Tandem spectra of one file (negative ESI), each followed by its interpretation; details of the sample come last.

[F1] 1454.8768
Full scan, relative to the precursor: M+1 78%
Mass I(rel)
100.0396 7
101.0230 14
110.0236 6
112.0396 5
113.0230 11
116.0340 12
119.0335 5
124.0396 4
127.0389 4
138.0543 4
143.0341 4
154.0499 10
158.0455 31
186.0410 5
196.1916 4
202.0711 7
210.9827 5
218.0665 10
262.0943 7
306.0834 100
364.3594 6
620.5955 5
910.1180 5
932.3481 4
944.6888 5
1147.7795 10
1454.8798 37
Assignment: Tentatively CCCCCCCCCCCCCC=CC(O)C(COC1OC(CO)C(OC2OC(CO)C(OC3OC(CO)C(O)C(O)C3NC(C)=O)C(OC3(C(=O)O)CC(O)C(NC(=O)CO)C(C(O)C(O)CO)O3)C2O)C(O)C1O)NC(=O)CCCCCCCCCCCCCCCCCCCCC or a related isomer (C71H129N3O27, [M-H]-). Estimated probability 0.51. Retention 10.9 min.
Chance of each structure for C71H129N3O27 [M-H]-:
- CCCCCCCCCCCCCC=CC(O)C(COC1OC(CO)C(OC2OC(CO)C(OC3OC(CO)C(O)C(O)C3NC(C)=O)C(OC3(C(=O)O)CC(O)C(NC(=O)CO)C(C(O)C(O)CO)O3)C2O)C(O)C1O)NC(=O)CCCCCCCCCCCCCCCCCCCCC 0.16
- not listed 0.84
Peak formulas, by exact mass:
- 1454.8798 C71H128N3O27- precursor
- 1147.7795 C61H111O19-
- 364.3594 C24H46NO-
- 306.0834 C11H16NO9-
- 262.0943 C10H16NO7-
- 186.0410 C7H8NO5-
- 158.0455 C6H8NO4-
- 113.0230 C3H3N3O2-•

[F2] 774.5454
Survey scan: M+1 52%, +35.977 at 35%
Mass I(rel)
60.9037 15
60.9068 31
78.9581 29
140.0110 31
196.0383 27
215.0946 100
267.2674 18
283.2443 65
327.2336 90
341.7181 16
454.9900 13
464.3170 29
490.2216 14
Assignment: Tentatively the lipid PE O-40:7 (C45H78NO7P, [M-H]-). Estimated probability 0.53. Retention 10.7 min.
Peak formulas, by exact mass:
- 327.2336 C22H31O2-
- 283.2443 C21H31-
- 196.0383 C5H11NO5P-

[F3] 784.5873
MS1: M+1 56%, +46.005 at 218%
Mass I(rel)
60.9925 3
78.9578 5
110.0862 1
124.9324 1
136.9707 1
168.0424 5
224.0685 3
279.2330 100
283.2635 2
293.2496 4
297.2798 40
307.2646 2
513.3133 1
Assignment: C44H83NO8P-; most likely C44H84NO8P as [M-H]-. No structure assigned. Estimated probability 0.89. Retention 10.9 min.
Peak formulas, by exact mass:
- 297.2798 C19H37O2-
- 279.2330 C18H31O2-

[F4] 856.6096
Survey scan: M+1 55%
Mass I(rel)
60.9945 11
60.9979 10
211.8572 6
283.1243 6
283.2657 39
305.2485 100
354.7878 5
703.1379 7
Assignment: Tentatively the lipid PE 40:3 (C45H84NO8P, [M+CH3COO]-). This ion alone may not settle the call. Estimated probability 0.61. Retention 10.9 min.
Peak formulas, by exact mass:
- 305.2485 C20H33O2-
- 283.2657 C18H35O2-

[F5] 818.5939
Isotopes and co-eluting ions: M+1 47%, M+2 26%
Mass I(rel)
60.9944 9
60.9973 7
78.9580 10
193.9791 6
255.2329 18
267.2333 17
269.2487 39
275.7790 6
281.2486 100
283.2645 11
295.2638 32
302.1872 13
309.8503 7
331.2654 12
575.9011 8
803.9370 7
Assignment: Tentatively the lipid PC 35:1 (C43H84NO8P, [M+HCOO]-). Estimated probability 0.55. Retention 10.8 min.
Peak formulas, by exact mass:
- 331.2654 C22H35O2-
- 283.2645 C18H35O2-
- 281.2486 C18H33O2-
- 269.2487 C17H33O2-
- 267.2333 C17H31O2-
- 255.2329 C16H31O2-

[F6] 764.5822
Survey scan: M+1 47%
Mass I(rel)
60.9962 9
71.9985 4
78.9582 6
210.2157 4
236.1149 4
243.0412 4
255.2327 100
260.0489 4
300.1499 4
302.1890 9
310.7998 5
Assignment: Composition C41H83NO9P-; not identified further. Likely class: Glycerophospholipids. Estimated probability 0.99. Retention 10.9 min.
Peak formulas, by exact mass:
- 302.1890 C15H29NO3P-
- 255.2327 C16H31O2-

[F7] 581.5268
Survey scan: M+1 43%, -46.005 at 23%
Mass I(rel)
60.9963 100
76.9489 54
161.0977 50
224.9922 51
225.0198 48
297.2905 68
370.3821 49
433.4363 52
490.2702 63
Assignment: Ion formula probably C35H69N2O4-. A better scan would help confirm this. Retention 10.7 min.

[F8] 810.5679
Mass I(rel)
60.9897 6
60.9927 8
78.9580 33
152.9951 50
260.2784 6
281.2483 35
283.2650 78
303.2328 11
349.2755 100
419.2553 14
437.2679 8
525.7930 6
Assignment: Ion formula probably C45H81NO9P-. This ion alone may not settle the call. Estimated probability 0.82. The spectrum may be mixed. Retention 10.6 min.
Peak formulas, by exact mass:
- 437.2679 C21H42O7P-
- 349.2755 C22H37O3-
- 303.2328 C20H31O2-
- 283.2650 C18H35O2-
- 60.9927 CHO3-

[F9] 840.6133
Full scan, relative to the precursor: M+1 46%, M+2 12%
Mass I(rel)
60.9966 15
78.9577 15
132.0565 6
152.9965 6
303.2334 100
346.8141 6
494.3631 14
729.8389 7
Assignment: Tentatively the lipid PC O-38:4 (C46H86NO7P, [M+HCOO]-). Estimated probability 0.62. Retention 10.9 min.
Peak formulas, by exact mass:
- 494.3631 C25H53NO6P-
- 303.2334 C20H31O2-
- 152.9965 C3H6O5P-

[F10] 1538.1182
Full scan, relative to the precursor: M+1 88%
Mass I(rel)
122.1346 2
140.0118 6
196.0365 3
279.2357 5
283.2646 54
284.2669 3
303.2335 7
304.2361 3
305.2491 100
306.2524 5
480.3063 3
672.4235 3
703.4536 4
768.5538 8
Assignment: Lipid PE 38:3 (C43H80NO8P, [2M-H]-); chains and positions are not fixed. This ion alone may not settle the call. Estimated probability 0.93. Retention 11.0 min.
Peak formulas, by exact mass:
- 305.2491 C20H33O2-
- 303.2335 C20H31O2-
- 283.2646 C18H35O2-
- 140.0118 C2H7NO4P-

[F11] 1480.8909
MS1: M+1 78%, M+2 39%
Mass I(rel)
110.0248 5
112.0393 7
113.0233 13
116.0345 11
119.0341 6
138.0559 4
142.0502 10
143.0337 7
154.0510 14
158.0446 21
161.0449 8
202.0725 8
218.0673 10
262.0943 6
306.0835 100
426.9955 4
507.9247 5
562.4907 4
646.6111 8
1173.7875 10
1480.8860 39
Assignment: C73H130N3O27-; most likely C73H131N3O27 as [M-H]-. No structure assigned. Estimated probability 0.82. Retention 10.9 min.
Chance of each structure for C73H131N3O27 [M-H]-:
- CCCCCCCCC=CCCCCCCCCCCCCCC(=O)NC(COC1OC(CO)C(OC2OC(CO)C(OC3OC(CO)C(O)C(O)C3NC(C)=O)C(OC3(C(=O)O)CC(O)C(NC(=O)CO)C(C(O)C(O)CO)O3)C2O)C(O)C1O)C(O)C=CCCCCCCCCCCCCC 0.48
- not listed 0.52
Peak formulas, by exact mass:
- 1480.8860 C73H130N3O27- precursor
- 306.0835 C11H16NO9-
- 262.0943 C10H16NO7-
- 218.0673 C8H12NO6-
- 202.0725 C8H12NO5-
- 154.0510 C7H8NO3-
- 138.0559 C7H8NO2-
- 113.0233 C3H3N3O2-•
- 110.0248 C5H4NO2-

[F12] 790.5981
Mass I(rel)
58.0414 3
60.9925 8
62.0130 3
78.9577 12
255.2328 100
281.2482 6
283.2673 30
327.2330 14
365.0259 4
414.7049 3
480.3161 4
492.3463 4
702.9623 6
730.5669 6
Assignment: Probably PE O-36:1, C41H82NO7P, as [M+CH3COO]-. This ion alone may not settle the call. Estimated probability 0.73. The spectrum may be mixed. Retention 10.9 min.
Peak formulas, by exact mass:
- 492.3463 C25H51NO6P-
- 255.2328 C16H31O2-
- 60.9925 CHO3-

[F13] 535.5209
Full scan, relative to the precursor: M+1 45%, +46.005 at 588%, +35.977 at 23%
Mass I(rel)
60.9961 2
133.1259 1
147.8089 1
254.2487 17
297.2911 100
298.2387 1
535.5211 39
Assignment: C34H67N2O2-; most likely C34H68N2O2 as [M-H]-. No structure assigned. This ion alone may not settle the call. Estimated probability 0.73. Retention 10.7 min.
Peak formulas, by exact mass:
- 535.5211 C34H67N2O2- precursor
- 297.2911 C18H37N2O-
- 254.2487 C16H32NO-

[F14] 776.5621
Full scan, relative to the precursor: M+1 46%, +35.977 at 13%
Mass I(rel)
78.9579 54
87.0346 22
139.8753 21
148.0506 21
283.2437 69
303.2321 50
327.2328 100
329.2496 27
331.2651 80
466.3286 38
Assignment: C45H79NO7P-; most likely C45H80NO7P as [M-H]-. No structure assigned. A better scan would help confirm this. Estimated probability 0.90. Retention 10.9 min.
Peak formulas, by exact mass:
- 331.2651 C22H35O2-
- 329.2496 C22H33O2-
- 283.2437 C21H31-

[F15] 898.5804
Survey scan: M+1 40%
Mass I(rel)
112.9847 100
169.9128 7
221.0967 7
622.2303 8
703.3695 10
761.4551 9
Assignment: Composition C46H86NNaO12P-; not identified further. This ion alone may not settle the call. Retention 10.6 min.

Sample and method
Species: Mus musculus
Mass spectrometer: Thermo Q Exactive HF-X Orbitrap
Material: liver
Extract: water/methanol/MTBE liquid-liquid partition
Strain: C57BL/6J
Method: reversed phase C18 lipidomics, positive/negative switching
Genotype: p53 K316P mutant
Sample: chromatography: Reversed phase; Acquity BEH C18 (100 x 2.1mm, 1.7um)
Project: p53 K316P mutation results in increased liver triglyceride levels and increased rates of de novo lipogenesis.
